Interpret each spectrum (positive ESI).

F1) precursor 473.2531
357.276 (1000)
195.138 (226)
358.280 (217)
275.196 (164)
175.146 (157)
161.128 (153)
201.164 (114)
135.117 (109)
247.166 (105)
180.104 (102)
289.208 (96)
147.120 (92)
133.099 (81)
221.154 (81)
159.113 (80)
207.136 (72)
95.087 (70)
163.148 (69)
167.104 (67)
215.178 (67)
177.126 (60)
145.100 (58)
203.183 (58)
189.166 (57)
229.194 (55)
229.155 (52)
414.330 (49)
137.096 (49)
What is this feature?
Composition C24H41O7S+; not identified further. This scan alone may not settle the call. Much of the strong signal is not assigned to this ion. Elutes at 322 s.

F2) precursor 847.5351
357.276 (1000) "C24H37O2+"
358.276 (171)
339.263 (168)
375.290 (84)
593.312 (60) "C32H49O8S+"
95.087 (56)
321.248 (53)
180.097 (51)
339.298 (49)
592.312 (48)
303.166 (47)
156.073 (46)
275.213 (43)
485.331 (42)
655.224 (42)
Best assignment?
Tentative composition C48H79O10S+. Elutes at 326 s.

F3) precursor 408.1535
263.080 (1000) "C16H11N2O2+"
264.085 (164)
309.082 (124)
235.084 (85) "C15H11N2O+"
281.088 (80)
206.085 (70)
291.078 (67)
207.090 (64) "C14H11N2+"
Which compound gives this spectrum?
Likely formula C22H21N3O5 ([M+H]+, ion C22H22N3O5+). Elutes at 327 s.
Candidates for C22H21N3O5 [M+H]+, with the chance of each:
  CC(C)C(NC(=O)c1cc2c([nH]c3ccccc32)c(-c2ccc(CO)o2)n1)C(=O)O (in silico) 0.21
  not listed 0.79

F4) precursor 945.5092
357.277 (1000) "C24H37O2+"
423.358 (577) "C30H47O+"
441.371 (564)
358.280 (324)
141.017 (144) "C6H5O4+"
339.271 (136) "C21H39OS+"
442.371 (127)
375.287 (105) "C24H39O3+"
203.174 (103)
217.190 (85)
205.159 (76) "C14H21O+"
147.065 (68) "C6H11O4+"
339.086 (67)
305.083 (65) "C16H17O4S+"
599.397 (64)
191.178 (62) "C14H23+"
376.294 (61)
233.188 (58) "C16H25O+"
424.363 (57)
359.289 (52)
85.032 (51)
247.202 (48)
189.160 (44)
329.293 (43)
303.170 (42)
What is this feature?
Tentative composition C48H81O14S2+. This scan alone may not settle the call. Elutes at 328 s.
Candidates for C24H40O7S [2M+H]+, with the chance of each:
  Ursodeoxycholic acid 3-sulfate, CC(CCC(=O)O)C1CCC2C3C(O)CC4CC(OS(=O)(=O)O)CCC4(C)C3CCC12C 0.08
  CC(CCC(=O)O)C1CCC2C3CCC4CC(OS(=O)(=O)O)CCC4(C)C3CC(O)C12C 0.07
  deoxycholic acid 12-sulfate, CC(CCC(=O)O)C1CCC2C3CCC4CC(O)CCC4(C)C3CC(OS(=O)(=O)O)C12C 0.03
  not listed 0.82

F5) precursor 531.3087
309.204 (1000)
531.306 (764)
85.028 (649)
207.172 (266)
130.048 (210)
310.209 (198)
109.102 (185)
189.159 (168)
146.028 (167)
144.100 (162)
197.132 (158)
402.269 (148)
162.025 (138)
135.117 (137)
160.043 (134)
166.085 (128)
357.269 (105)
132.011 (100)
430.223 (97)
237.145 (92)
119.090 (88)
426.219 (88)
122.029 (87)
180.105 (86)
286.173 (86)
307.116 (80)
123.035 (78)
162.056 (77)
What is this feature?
Precursor loses C5H7NO3 to 402.269. Low-mass fragments fit 135.117 C10H15+, 85.028 C4H5O2+. Elutes at 333 s.

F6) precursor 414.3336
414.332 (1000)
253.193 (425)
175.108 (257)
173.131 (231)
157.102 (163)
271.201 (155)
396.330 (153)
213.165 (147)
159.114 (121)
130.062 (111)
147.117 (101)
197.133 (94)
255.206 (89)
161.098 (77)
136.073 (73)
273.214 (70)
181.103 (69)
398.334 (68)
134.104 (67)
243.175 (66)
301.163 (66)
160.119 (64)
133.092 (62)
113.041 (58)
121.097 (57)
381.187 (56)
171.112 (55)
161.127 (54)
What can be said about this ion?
Composition C27H44NO2+; not identified further. Elutes at 344 s.

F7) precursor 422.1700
263.079 (1000) "C16H11N2O2+"
281.089 (317) "C16H13N2O3+"
130.066 (214)
264.088 (189) "C16H12N2O2+•"
165.092 (148)
235.082 (146) "C12H13NO4+•"
309.084 (134) "C17H13N2O4+"
206.085 (112)
229.132 (106) "C14H17N2O+"
177.017 (81) "C9H5O4+"
131.071 (80)
147.119 (80)
291.076 (76) "C17H11N2O3+"
301.138 (75)
190.064 (72) "C14H8N+"
265.088 (70)
64.977 (69)
213.161 (69)
175.079 (65)
193.088 (65)
237.111 (64) "C13H17O4+"
215.056 (62)
163.105 (60)
149.098 (58)
166.094 (58)
97.067 (57)
133.102 (57)
217.082 (57) "C8H13N2O5+"
Best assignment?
Likely formula C23H23N3O5 ([M+H]+, ion C23H24N3O5+). Elutes at 345 s.

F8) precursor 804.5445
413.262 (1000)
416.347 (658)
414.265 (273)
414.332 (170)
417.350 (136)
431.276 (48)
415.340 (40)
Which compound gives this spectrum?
Tentative composition C48H76NaO8+. The selected precursor is its M+1 isotope peak. Elutes at 358 s.

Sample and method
The study covers: Homo sapiens, Bacteria
MS platform: Orbitrap Fusion
Study design: Fecal samples from patients with ulcerative colitis of varying endoscopic severity were profiled by metabolomics and TMT metaproteomics. The design compares severity groups (UC 1 to 5) based on clinical endoscopic scores.
Preparation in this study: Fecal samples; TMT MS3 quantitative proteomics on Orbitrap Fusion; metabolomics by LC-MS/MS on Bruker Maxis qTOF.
Dataset: UC Severity Multiomics MSV000082094
MassIVE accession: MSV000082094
